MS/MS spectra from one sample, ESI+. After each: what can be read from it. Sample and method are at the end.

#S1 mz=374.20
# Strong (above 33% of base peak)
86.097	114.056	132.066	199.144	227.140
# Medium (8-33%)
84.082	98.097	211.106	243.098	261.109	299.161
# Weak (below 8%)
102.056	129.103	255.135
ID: Low-mass fragments fit 132.066 C5H10NO3+, 98.097 C6H12N+, 86.097 C5H12N+. Commonly read as 86.097 (leucine or isoleucine immonium), though other structures fit. No confident formula. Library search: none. It comes off at 6.4 min.

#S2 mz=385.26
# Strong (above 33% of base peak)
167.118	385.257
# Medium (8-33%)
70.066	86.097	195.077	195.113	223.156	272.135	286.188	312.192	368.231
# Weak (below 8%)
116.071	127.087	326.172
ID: Low-mass fragments fit 116.071 C5H10NO2+, 86.097 C5H12N+, 70.066 C4H8N+. Commonly read as 86.097 (leucine or isoleucine immonium), 70.066 (proline immonium), though other structures fit. No confident formula. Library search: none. It comes off at 6.4 min.

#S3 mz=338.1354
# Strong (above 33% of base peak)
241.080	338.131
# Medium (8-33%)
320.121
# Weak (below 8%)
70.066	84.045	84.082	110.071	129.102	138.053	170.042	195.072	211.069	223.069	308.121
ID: Low-mass fragments fit 84.082 C5H10N+, 70.066 C4H8N+. No confident formula. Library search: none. It comes off at 6.4 min.

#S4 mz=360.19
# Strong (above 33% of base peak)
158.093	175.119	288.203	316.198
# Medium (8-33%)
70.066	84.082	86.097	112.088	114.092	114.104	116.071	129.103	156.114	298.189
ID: Low-mass fragments fit 116.071 C5H10NO2+, 86.097 C5H12N+, 70.066 C4H8N+. Commonly read as 86.097 (leucine or isoleucine immonium), 70.066 (proline immonium), though other structures fit. No confident formula. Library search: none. It comes off at 6.4 min.

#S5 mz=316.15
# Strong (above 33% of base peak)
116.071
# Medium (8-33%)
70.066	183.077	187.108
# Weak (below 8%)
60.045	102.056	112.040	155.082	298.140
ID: Low-mass fragments fit 116.071 C5H10NO2+, 70.066 C4H8N+. No confident formula. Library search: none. It comes off at 6.4 min.

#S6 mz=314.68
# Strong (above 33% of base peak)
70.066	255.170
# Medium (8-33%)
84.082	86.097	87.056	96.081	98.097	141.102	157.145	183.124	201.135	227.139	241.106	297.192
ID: Low-mass fragments fit 87.056 C3H7N2O+, 86.097 C5H12N+, 70.066 C4H8N+. Commonly read as 86.097 (leucine or isoleucine immonium), 70.066 (proline immonium), though other structures fit. No confident formula. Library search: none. It comes off at 6.5 min.

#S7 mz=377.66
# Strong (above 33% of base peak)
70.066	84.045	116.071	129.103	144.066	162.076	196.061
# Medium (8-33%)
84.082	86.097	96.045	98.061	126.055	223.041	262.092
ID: Low-mass fragments fit 116.071 C5H10NO2+, 84.045 C4H6NO+, 70.066 C4H8N+. Commonly read as 84.045 (glutamate or glutamine fragment), 70.066 (proline immonium), though other structures fit. No confident formula. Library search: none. It comes off at 6.5 min.

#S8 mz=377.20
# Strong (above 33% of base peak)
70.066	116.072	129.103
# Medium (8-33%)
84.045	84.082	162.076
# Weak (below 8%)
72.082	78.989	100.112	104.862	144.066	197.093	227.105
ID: Low-mass fragments fit 116.072 C5H10NO2+, 84.082 C5H10N+, 70.066 C4H8N+. Commonly read as 84.082 (lysine or pipecolate immonium), 70.066 (proline immonium), though other structures fit. No confident formula. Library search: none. It comes off at 6.5 min.

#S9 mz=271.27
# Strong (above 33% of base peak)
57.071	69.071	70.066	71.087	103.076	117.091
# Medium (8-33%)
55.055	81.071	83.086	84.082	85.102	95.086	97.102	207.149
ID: Low-mass fragments fit 71.087 C5H11+, 69.071 C5H9+, 57.071 C4H9+. No confident formula. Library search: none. It comes off at 6.6 min.

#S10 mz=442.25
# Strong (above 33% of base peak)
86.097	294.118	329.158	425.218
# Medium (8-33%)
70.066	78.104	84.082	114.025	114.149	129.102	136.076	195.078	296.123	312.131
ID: Low-mass fragments fit 86.097 C5H12N+, 84.082 C5H10N+, 70.066 C4H8N+. Commonly read as 86.097 (leucine or isoleucine immonium), 84.082 (lysine or pipecolate immonium), 70.066 (proline immonium), though other structures fit. No confident formula. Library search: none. It comes off at 6.6 min.

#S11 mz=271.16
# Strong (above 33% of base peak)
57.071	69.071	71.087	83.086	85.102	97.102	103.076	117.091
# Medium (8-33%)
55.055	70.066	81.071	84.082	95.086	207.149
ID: Low-mass fragments fit 71.087 C5H11+, 69.071 C5H9+, 57.071 C4H9+. No confident formula. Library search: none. It comes off at 6.6 min.

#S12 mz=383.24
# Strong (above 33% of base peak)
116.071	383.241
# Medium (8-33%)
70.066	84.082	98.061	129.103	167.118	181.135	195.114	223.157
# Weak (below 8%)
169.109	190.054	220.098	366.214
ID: Low-mass fragments fit 116.071 C5H10NO2+, 84.082 C5H10N+, 70.066 C4H8N+. Commonly read as 84.082 (lysine or pipecolate immonium), 70.066 (proline immonium), though other structures fit. No confident formula. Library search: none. It comes off at 6.6 min.

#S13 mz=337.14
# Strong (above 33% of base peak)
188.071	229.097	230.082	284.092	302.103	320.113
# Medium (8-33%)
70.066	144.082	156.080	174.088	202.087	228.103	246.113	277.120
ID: Low-mass fragments fit 144.082 C10H10N+, 70.066 C4H8N+. Commonly read as 70.066 (proline immonium), though other structures fit. No confident formula. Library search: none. It comes off at 6.7 min.

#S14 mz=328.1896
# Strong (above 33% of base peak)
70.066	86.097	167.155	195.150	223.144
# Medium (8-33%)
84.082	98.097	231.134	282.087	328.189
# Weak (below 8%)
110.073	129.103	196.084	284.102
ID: Low-mass fragments fit 98.097 C6H12N+, 86.097 C5H12N+, 70.066 C4H8N+. Commonly read as 86.097 (leucine or isoleucine immonium), 70.066 (proline immonium), though other structures fit. No confident formula. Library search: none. It comes off at 6.7 min.

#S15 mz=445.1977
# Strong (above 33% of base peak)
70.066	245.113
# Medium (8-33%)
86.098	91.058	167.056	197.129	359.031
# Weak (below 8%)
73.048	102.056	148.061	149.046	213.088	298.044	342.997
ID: Low-mass fragments fit 86.098 C5H12N+, 70.066 C4H8N+. Commonly read as 70.066 (proline immonium), though other structures fit. No confident formula. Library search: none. It comes off at 6.7 min.

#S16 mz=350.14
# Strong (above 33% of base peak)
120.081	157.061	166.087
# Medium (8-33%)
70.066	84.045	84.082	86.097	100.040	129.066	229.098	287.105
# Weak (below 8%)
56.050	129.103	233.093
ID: Low-mass fragments fit 100.040 C4H6NO2+, 86.097 C5H12N+, 70.066 C4H8N+. Commonly read as 86.097 (leucine or isoleucine immonium), 70.066 (proline immonium), though other structures fit. No confident formula. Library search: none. It comes off at 6.7 min.

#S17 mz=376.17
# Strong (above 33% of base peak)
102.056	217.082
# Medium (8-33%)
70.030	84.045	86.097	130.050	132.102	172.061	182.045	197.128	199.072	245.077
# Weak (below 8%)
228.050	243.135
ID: Low-mass fragments fit 102.056 C4H8NO2+, 86.097 C5H12N+, 84.045 C4H6NO+. Commonly read as 86.097 (leucine or isoleucine immonium), though other structures fit. No confident formula. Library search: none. It comes off at 6.7 min.

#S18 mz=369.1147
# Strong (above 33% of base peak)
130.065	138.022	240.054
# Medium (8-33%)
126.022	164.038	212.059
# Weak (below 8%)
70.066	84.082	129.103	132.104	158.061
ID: Low-mass fragments fit 84.082 C5H10N+. No confident formula. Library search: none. It comes off at 6.7 min.

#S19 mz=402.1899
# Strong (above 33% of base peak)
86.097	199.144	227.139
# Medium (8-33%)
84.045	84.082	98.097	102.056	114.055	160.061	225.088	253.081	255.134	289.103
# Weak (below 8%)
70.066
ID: Low-mass fragments fit 98.097 C6H12N+, 86.097 C5H12N+, 84.045 C4H6NO+. Commonly read as 86.097 (leucine or isoleucine immonium), 84.045 (glutamate or glutamine fragment), though other structures fit. No confident formula. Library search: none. It comes off at 6.8 min.

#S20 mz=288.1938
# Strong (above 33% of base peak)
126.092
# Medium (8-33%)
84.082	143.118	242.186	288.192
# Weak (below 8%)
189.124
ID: Low-mass fragments fit 84.082 C5H10N+. Commonly read as 84.082 (lysine or pipecolate immonium), though other structures fit. No confident formula. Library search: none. It comes off at 6.8 min.

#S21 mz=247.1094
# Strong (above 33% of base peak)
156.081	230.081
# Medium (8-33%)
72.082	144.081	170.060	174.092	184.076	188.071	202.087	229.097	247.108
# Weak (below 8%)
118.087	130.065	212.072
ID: Low-mass fragments fit 118.087 C5H12NO2+, 72.082 C4H10N+. No confident formula. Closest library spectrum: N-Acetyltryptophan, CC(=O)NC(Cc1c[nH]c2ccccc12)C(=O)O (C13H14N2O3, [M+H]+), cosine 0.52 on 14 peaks; too weak to name it. It comes off at 6.8 min.

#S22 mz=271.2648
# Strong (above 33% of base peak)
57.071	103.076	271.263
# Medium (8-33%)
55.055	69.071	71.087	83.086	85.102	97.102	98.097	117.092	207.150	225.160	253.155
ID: Low-mass fragments fit 71.087 C5H11+, 69.071 C5H9+, 57.071 C4H9+. No confident formula. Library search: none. It comes off at 6.8 min.

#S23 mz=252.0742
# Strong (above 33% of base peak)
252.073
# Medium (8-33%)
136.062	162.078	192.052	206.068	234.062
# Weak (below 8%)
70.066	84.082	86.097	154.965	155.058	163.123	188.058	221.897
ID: Low-mass fragments fit 84.082 C5H10N+, 70.066 C4H8N+. No confident formula. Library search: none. It comes off at 6.8 min.

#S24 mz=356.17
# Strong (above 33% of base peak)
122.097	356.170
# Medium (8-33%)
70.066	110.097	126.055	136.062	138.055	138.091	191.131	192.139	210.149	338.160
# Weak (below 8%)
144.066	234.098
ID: Low-mass fragments fit 70.066 C4H8N+. Commonly read as 70.066 (proline immonium), though other structures fit. No confident formula. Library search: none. It comes off at 6.9 min.

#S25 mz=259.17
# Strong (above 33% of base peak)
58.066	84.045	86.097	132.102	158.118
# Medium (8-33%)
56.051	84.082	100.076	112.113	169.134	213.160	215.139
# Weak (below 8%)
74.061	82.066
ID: Low-mass fragments fit 86.097 C5H12N+, 84.082 C5H10N+, 58.066 C3H8N+. Commonly read as 86.097 (leucine or isoleucine immonium), 84.082 (lysine or pipecolate immonium), though other structures fit. No confident formula. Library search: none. It comes off at 6.9 min.

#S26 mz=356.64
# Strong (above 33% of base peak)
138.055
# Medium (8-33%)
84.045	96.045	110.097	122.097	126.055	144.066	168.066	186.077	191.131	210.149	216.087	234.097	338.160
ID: Low-mass fragments fit 84.045 C4H6NO+. No confident formula. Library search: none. It comes off at 6.9 min.

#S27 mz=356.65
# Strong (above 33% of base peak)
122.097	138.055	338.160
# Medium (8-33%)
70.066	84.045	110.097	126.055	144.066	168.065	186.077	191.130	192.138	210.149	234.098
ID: Low-mass fragments fit 84.045 C4H6NO+, 70.066 C4H8N+. No confident formula. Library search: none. It comes off at 6.9 min.

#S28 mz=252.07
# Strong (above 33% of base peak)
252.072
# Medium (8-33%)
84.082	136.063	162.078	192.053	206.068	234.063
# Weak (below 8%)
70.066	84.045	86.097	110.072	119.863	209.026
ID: Low-mass fragments fit 84.082 C5H10N+, 84.045 C4H6NO+, 70.066 C4H8N+. Commonly read as 84.082 (lysine or pipecolate immonium), 84.045 (glutamate or glutamine fragment), 70.066 (proline immonium), though other structures fit. No confident formula. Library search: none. It comes off at 6.9 min.

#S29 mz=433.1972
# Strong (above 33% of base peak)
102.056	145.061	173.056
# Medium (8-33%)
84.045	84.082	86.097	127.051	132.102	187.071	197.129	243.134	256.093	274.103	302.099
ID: Low-mass fragments fit 102.056 C4H8NO2+, 86.097 C5H12N+, 84.045 C4H6NO+. Commonly read as 86.097 (leucine or isoleucine immonium), 84.045 (glutamate or glutamine fragment), though other structures fit. No confident formula. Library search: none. It comes off at 6.9 min.

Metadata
Organism: Streptomyces coelicolor
Mass spectrometer: Diones UltiMate 3000
Preparation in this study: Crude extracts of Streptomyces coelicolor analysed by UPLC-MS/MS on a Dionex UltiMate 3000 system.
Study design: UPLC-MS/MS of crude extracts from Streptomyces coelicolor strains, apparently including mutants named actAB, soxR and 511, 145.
Study: Streptomyces data August 2019
MassIVE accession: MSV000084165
